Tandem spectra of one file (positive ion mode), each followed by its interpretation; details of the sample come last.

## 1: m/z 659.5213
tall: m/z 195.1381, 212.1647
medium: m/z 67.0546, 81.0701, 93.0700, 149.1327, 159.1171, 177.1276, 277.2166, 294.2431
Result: Small ions: 159.1171 C12H15+, 149.1327 C11H17+, 93.0700 C7H9+, 81.0701 C6H9+, 67.0546 C5H7+. Ranked ion formulas (unconfirmed): C36H71N2O8+ 0.35. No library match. Eluted at 8.0 min.

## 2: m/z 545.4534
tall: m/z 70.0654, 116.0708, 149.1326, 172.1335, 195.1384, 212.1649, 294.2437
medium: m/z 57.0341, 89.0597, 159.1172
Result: Ranked ion formulas (unconfirmed): C30H61N2O6+ 0.83. If C30H61N2O6+: main product ions: 294.2437 C18H32NO2+, 212.1649 C12H22NO2+, 195.1384 C12H19O2+, 172.1335 C9H18NO2+, 159.1172 C12H15+, 149.1326 C11H17+, 116.0708 C5H10NO2+, 70.0654 C4H8N+, 57.0341 C3H5O+. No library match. Eluted at 8.0 min.

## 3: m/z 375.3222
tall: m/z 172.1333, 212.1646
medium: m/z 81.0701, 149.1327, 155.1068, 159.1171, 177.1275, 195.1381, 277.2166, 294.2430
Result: Small ions: 172.1333 C9H18NO2+, 159.1171 C12H15+, 155.1068 C9H15O2+, 149.1327 C11H17+, 81.0701 C6H9+. Ranked ion formulas (unconfirmed): C20H43N2O4+ 0.33. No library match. Eluted at 8.0 min.

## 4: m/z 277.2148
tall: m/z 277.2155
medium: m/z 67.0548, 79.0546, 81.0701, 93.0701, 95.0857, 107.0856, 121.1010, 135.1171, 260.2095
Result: Small ions: 135.1171 C10H15+, 121.1010 C9H13+, 107.0856 C8H11+, 95.0857 C7H11+, 93.0701 C7H9+, 81.0701 C6H9+, 79.0546 C6H7+, 67.0548 C5H7+. No confident formula. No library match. Eluted at 8.1 min.

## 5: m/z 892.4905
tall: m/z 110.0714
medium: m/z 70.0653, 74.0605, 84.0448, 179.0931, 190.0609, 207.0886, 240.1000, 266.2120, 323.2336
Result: Small ions: 110.0714 C5H8N3+, 84.0448 C4H6NO+, 74.0605 C3H8NO+, 70.0653 C4H8N+. Possible markers: 110.0714 (histidine immonium). No confident formula. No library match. Eluted at 8.1 min.

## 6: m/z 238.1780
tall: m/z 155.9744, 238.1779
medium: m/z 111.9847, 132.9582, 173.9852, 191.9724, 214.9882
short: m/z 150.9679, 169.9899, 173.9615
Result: Ion formula C12H25NNaO2+; adduct and structure open. Another ion of the same compound would help confirm this. Much of the strong signal is not assigned to this ion. Eluted at 8.1 min.

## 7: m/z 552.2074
tall: m/z 135.0441 [C8H7O2+]
medium: m/z 85.0286 [C4H5O2+], 173.0600 [C11H9O2+], 187.0753 [C12H11O2+], 203.0703 [C12H11O3+], 215.0703 [C13H11O3+], 233.0811 [C13H13O4+]
short: m/z 81.0337 [C5H5O+], 185.0595 [C12H9O2+]
Result: [M+NH4]+ of C26H30O12; a weak lead is COc1cc(OC2OCC3C(c4ccc5c(c4)OCO5)OCC23)ccc1OC1OC(CO)C(O)C(O)C1O or something close to it. (p = 0.56). Eluted at 8.2 min.
Possible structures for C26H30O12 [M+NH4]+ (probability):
- COc1cc(OC2OCC3C(c4ccc5c(c4)OCO5)OCC23)ccc1OC1OC(CO)C(O)C(O)C1O (0.56)
- none of these (0.44)

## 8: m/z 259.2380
tall: m/z 214.1803 [C12H24NO2+ loss of C2H7N], 215.1645
medium: m/z 57.0341 [C3H5O+], 81.0701 [C6H9+ loss of C8H22N2O2], 95.0855 [C7H11+ loss of C7H20N2O2], 109.1013 [C8H13+ loss of C6H18N2O2], 151.1487 [C11H19+ loss of C3H12N2O2], 161.1324, 197.1542, 224.1737
Result: Tentative composition C14H31N2O2+. The call may need more than this one scan. (p = 0.62). Eluted at 8.3 min.

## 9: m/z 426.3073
tall: m/z 57.0340 [C3H5O+], 157.1225 [C9H17O2+]
medium: m/z 59.0497 [C3H7O+], 89.0599 [C4H9O2+], 99.0806 [C6H11O+], 101.0963 [C6H13O+], 115.0755 [C6H11O2+], 133.0860 [C6H13O3+], 177.1122 [C8H17O4+], 195.1233 [C8H19O5+]
Result: Likely formula C20H40O8 ([M+NH4]+, ion C20H44NO8+). (p = 0.89). Eluted at 8.3 min.
Possible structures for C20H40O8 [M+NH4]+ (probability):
- C=CCOCC(C)OCC(C)OCC(C)OCCOCCOCCOCCO (in silico) (0.18)
- none of these (0.82)

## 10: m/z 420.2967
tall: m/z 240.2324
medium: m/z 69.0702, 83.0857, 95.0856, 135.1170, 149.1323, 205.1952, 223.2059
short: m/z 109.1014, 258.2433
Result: Neutral losses: C6H12O6 to 240.2324. Ranked ion formulas (unconfirmed): C21H42NO7+ 0.63; C22H46NO2S2+ 0.22. The first would be C21H38O7 as [M+NH4]+. If C21H42NO7+: fragment formulas: 258.2433 C15H32NO2+, 240.2324 C15H30NO+, 223.2059 C15H27O+, 205.1952 C15H25+, 149.1323 C11H17+, 135.1170 C10H15+, 109.1014 C8H13+, 95.0856 C7H11+, 83.0857 C6H11+, 69.0702 C5H9+. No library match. Eluted at 8.5 min.

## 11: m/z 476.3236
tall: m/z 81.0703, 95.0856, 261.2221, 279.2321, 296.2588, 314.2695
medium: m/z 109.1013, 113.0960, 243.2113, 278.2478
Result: Neutral losses: C6H10O5 to 314.2695. Small ions: 113.0960 C7H13O+, 109.1013 C8H13+, 95.0856 C7H11+, 81.0703 C6H9+. Ranked ion formulas (unconfirmed): C24H46NO8+ 0.33. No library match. Eluted at 8.6 min.

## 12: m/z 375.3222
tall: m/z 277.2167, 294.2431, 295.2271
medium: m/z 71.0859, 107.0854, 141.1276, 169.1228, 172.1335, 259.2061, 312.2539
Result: Small ions: 172.1335 C9H18NO2+, 169.1228 C10H17O2+, 141.1276 C9H17O+, 107.0854 C8H11+, 71.0859 C5H11+. Ranked ion formulas (unconfirmed): C20H43N2O4+ 0.24. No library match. Eluted at 8.8 min.

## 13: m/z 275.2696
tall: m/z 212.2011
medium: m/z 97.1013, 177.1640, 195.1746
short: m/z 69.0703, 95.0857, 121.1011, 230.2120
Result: Small ions: 97.1013 C7H13+. Ranked ion formulas (unconfirmed): C15H35N2O2+ 0.40. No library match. Eluted at 8.9 min.

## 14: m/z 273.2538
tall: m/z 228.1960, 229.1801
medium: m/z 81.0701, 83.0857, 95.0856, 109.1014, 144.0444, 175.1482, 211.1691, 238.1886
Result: Neutral losses: C2H7N to 228.1960. Small ions: 109.1014 C8H13+, 95.0856 C7H11+, 83.0857 C6H11+, 81.0701 C6H9+. No confident formula. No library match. Eluted at 9.1 min.

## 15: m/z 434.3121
tall: m/z 254.2481 [C16H32NO+ loss of C6H12O6]
medium: m/z 83.0857 [C6H11+], 95.0855 [C7H11+], 97.1012 [C7H13+], 135.1167 [C10H15+], 219.2111 [C16H27+], 237.2215 [C16H29O+ loss of C6H15NO6]
short: m/z 69.0703 [C5H9+], 149.1327 [C11H17+], 272.2587 [C16H34NO2+ loss of C6H10O5]
Result: Tentative composition C22H44NO7+. (p = 0.59). Eluted at 9.1 min.

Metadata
Sample origin: Bacteroides thetaiotaomicron
Mass spectrometer: Q Exactive
Study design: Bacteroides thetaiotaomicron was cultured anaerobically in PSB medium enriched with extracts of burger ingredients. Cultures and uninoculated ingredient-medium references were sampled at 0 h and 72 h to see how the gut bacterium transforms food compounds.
Strain: VPI-5482
Extract: C18 SPE, methanol-water (1:1)
Time: 0 h
Method: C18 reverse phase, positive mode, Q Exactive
Treatment: Buns extract
Medium: PSB
Project: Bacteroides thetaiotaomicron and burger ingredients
